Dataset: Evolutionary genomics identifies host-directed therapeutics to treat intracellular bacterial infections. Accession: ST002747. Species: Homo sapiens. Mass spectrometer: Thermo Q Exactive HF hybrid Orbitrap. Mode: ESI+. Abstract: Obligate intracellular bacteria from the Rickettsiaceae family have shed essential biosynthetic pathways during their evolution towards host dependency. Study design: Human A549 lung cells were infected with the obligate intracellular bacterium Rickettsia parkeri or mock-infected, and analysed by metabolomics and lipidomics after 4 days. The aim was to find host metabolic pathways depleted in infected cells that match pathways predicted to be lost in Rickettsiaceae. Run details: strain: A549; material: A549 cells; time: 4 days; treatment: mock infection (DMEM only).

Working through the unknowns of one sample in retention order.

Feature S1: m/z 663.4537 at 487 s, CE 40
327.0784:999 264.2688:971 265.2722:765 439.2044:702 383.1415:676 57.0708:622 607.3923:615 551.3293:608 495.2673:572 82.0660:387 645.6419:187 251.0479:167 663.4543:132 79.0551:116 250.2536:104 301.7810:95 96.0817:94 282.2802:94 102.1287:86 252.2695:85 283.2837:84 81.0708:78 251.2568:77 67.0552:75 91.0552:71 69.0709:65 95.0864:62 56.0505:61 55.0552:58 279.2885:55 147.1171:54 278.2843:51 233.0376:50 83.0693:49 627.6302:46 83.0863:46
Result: Small ions: 147.1171 C11H15+, 102.1287 C6H16N+, 96.0817 C6H10N+, 95.0864 C7H11+, 91.0552 C7H7+, 82.0660 C5H8N+, 81.0708 C6H9+, 79.0551 C6H7+, 67.0552 C5H7+. The spectrum may be mixed.

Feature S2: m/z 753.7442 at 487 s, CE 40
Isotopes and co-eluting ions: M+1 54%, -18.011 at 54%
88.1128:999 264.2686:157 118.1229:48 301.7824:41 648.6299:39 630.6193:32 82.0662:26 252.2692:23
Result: Formula candidates: C47H97N2O4+, score 0.57. Under C47H97N2O4+: peaks explained: 118.1229 C6H16NO+, 88.1128 C5H14N+.

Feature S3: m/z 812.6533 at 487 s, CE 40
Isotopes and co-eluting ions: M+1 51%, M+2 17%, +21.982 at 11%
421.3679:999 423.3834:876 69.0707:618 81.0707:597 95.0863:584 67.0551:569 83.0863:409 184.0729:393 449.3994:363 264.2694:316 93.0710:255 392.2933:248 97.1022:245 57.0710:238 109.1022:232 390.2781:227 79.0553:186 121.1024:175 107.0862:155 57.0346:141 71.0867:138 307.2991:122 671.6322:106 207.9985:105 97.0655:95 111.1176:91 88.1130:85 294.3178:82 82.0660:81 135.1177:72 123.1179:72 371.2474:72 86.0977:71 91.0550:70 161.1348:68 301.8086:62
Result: Tentative composition C47H91NO7P+.
Peak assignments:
  m/z 57.0346 C3H5O+
  m/z 57.0710 C4H9+
  m/z 67.0551 C5H7+
  m/z 69.0707 C5H9+
  m/z 71.0867 C5H11+
  m/z 79.0553 C6H7+
  m/z 81.0707 C6H9+
  m/z 82.0660 C5H8N+
  m/z 83.0863 C6H11+
  m/z 86.0977 C5H12N+
  m/z 88.1130 C5H14N+
  m/z 91.0550 C7H7+
  m/z 93.0710 C7H9+
  m/z 95.0863 C7H11+
  m/z 97.0655 C6H9O+
  m/z 97.1022 C7H13+
  m/z 107.0862 C8H11+
  m/z 109.1022 C8H13+
  m/z 111.1176 C8H15+
  m/z 121.1024 C9H13+
  m/z 123.1179 C9H15+
  m/z 135.1177 C10H15+
  m/z 264.2694 C18H34N+
  m/z 294.3178 C20H40N+
  m/z 390.2781 C20H41NO4P+
  m/z 392.2933 C20H43NO4P+

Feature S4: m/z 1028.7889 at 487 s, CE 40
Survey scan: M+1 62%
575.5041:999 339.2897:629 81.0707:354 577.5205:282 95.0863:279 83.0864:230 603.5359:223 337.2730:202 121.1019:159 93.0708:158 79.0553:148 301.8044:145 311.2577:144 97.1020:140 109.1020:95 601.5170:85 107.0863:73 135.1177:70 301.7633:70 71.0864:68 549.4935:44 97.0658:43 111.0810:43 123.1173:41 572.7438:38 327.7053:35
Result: Small ions: 135.1177 C10H15+, 121.1019 C9H13+, 109.1020 C8H13+, 107.0863 C8H11+, 97.1020 C7H13+, 95.0863 C7H11+, 93.0708 C7H9+, 83.0864 C6H11+, 81.0707 C6H9+, 79.0553 C6H7+, 71.0864 C5H11+.

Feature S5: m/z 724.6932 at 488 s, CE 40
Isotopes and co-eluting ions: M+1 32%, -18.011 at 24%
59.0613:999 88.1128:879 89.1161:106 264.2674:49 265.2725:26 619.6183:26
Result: Small ions: 88.1128 C5H14N+, 59.0613 C2H7N2+.

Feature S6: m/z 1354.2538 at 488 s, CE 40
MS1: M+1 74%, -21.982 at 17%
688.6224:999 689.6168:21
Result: Ion formula C84H166N2NaO8+; adduct and structure open. Another ion of the same compound would help confirm this. Much of the strong signal is not assigned to this ion.

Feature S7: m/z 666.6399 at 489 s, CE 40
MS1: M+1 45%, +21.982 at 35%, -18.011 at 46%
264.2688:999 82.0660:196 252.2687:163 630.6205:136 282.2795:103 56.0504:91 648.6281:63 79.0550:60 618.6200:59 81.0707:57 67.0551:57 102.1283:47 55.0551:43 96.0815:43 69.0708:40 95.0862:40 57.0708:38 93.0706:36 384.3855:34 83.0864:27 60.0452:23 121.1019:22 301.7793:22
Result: Ion formula C42H84NO4+; adduct and structure open.

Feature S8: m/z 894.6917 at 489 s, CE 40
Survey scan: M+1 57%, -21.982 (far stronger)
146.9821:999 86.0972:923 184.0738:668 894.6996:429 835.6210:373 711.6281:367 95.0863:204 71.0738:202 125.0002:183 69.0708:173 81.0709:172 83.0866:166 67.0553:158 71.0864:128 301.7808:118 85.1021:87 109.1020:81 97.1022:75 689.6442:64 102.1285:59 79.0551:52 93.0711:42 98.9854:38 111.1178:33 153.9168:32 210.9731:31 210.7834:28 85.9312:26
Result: C50H98NNaO8P+; most likely C50H98NO8P as [M+Na]+. No structure assigned. Class: Glycerophospholipids.
Peak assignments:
  m/z 67.0553 C5H7+
  m/z 69.0708 C5H9+
  m/z 71.0864 C5H11+
  m/z 79.0551 C6H7+
  m/z 81.0709 C6H9+
  m/z 83.0866 C6H11+
  m/z 85.1021 C6H13+
  m/z 86.0972 C5H12N+
  m/z 93.0711 C7H9+
  m/z 95.0863 C7H11+
  m/z 97.1022 C7H13+
  m/z 102.1285 C6H16N+
  m/z 109.1020 C8H13+
  m/z 146.9821 C2H5NaO4P+
  m/z 689.6442 C43H86NaO4+
  m/z 711.6281 C45H84NaO4+
  m/z 835.6210 C47H89NaO8P+ (C3H9N lost)
  m/z 894.6996 C50H98NNaO8P+ precursor

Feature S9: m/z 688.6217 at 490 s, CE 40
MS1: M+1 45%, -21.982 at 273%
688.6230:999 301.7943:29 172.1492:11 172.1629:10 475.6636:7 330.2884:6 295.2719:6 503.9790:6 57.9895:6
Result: Ion formula C42H83NNaO4+; adduct and structure open. Another ion of the same compound would help confirm this.

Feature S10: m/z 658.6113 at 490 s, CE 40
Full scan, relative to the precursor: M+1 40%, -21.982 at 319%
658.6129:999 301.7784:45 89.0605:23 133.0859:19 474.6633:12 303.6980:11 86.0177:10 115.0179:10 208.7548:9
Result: Ion formula C41H81NNaO3+; adduct and structure open. Another ion of the same compound would help confirm this.

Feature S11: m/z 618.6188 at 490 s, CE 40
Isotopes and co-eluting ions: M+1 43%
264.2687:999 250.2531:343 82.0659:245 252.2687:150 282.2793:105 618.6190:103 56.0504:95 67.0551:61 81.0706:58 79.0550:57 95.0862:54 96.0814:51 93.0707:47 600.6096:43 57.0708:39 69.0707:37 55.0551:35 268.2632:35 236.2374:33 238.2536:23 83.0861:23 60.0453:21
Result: Ion formula C41H80NO2+; adduct and structure open.

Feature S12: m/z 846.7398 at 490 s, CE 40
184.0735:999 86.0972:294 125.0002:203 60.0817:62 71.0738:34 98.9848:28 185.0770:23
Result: Small ions: 86.0972 C5H12N+, 60.0817 C3H10N+. The spectrum may be mixed.

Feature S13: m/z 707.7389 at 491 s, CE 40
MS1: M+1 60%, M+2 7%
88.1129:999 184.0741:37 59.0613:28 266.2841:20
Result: Small ions: 88.1129 C5H14N+. Formula candidates: C46H95N2O2+, score 0.84. Top candidate: [M+H]+ of C46H94N2O2.

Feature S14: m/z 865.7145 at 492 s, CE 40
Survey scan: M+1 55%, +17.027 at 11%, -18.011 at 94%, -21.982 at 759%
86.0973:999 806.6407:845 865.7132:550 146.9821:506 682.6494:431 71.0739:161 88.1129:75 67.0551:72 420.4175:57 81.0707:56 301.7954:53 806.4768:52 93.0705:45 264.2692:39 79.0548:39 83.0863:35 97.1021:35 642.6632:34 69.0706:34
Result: Small ions: 88.1129 C5H14N+, 86.0973 C5H12N+, 81.0707 C6H9+, 67.0551 C5H7+. Possible markers: 86.0973 (leucine or isoleucine immonium).

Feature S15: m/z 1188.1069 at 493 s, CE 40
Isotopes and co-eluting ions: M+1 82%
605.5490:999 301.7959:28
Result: Tentative composition C74H148NaO8+. Another ion of the same compound would help confirm this. Much of the strong signal is not assigned to this ion.

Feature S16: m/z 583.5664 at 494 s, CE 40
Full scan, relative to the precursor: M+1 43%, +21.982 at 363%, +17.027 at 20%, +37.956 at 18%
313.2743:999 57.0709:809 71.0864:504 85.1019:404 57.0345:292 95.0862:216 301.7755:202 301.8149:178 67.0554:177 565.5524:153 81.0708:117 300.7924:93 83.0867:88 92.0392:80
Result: Ion formula C37H75O4+; adduct and structure open.
Peak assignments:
  m/z 57.0345 C3H5O+
  m/z 57.0709 C4H9+
  m/z 67.0554 C5H7+
  m/z 71.0864 C5H11+
  m/z 81.0708 C6H9+
  m/z 83.0867 C6H11+
  m/z 85.1019 C6H13+
  m/z 95.0862 C7H11+
